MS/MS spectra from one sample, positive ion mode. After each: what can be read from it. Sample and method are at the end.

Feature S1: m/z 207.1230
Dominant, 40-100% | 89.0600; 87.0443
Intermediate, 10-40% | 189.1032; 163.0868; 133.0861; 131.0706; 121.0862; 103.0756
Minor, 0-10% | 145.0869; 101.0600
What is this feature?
Candidate ion formulas, none certain: C9H19O5+ 0.76. Top candidate: [M+H]+ of C9H18O5. Assuming C9H19O5+: peaks explained: 145.0869 C7H13O3+, 131.0706 C6H11O3+, 121.0862 C5H13O3+, 103.0756 C5H11O2+, 101.0600 C5H9O2+, 89.0600 C4H9O2+, 87.0443 C4H7O2+. tR 150 s.

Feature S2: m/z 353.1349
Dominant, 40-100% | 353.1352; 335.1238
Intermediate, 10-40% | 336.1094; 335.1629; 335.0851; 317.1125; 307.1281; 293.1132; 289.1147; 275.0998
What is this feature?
Tentative composition C16H21N2O7+. tR 150 s.

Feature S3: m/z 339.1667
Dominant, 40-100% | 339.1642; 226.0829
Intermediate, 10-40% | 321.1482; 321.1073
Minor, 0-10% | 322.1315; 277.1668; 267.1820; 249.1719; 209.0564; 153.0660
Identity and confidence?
By mass alone: 153.0660 C7H9N2O2+. tR 151 s.

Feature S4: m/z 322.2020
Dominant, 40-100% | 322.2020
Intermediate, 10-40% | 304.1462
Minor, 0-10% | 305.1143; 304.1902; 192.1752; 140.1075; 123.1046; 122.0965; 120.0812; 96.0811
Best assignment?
Tentative composition C18H28NO4+. A better scan would help confirm this. tR 154 s.

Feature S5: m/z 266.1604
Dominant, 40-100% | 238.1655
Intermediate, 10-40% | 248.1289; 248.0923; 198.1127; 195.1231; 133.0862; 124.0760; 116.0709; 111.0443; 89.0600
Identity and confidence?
Tentative composition C11H24NO6+. Another ion of the same compound would help confirm this. Confidence 0.84. tR 155 s.
Peak formulas, by exact mass: 89.0600 = C4H9O2+; 111.0443 = C6H7O2+; 116.0709 = C5H10NO2+; 124.0760 = C7H10NO+; 195.1231 = C8H19O5+ (C3H5NO lost); 198.1127 = C10H16NO3+ (CH8O3 lost); 238.1655 = C10H24NO5+ (CO lost)

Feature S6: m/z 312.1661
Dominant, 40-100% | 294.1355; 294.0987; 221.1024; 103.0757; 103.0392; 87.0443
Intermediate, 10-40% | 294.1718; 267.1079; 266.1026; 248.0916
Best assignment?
C12H26NO8+; most likely C12H22O8 as [M+NH4]+. No structure assigned. Confidence 0.76. tR 157 s.
Peak formulas, by exact mass: 87.0443 = C4H7O2+; 103.0392 = C4H7O3+; 103.0757 = C5H11O2+; 221.1024 = C9H17O6+ (C3H9NO2 lost); 267.1079 = C10H19O8+ (C2H7N lost)
Chance of each structure for C12H22O8 [M+NH4]+: CCOC(=O)COCCOCCOCCOCC(=O)O 18%; not listed 82%

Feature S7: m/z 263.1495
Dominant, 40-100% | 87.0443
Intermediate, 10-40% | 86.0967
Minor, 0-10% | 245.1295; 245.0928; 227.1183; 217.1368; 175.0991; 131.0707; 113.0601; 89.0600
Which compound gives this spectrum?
By mass alone: 87.0443 C4H7O2+, 86.0967 C5H12N+. tR 161 s.

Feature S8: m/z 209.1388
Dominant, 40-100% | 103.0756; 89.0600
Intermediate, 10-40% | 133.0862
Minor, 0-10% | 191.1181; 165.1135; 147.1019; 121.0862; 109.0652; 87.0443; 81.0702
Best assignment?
Likely COCCOCCOCCOCCO (C9H20O5, [M+H]+). Likely class: Organooxygen compounds. Confidence 0.82. tR 162 s.
Peak formulas, by exact mass: 81.0702 = C6H9+; 89.0600 = C4H9O2+; 103.0756 = C5H11O2+; 147.1019 = C7H15O3+ (C2H6O2 lost)
Chance of each structure for C9H20O5 [M+H]+: COCCOCCOCCOCCO 82%; not listed 18%

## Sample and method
Source given for the study: environmental samples
MS platform: Q Exactive
Material: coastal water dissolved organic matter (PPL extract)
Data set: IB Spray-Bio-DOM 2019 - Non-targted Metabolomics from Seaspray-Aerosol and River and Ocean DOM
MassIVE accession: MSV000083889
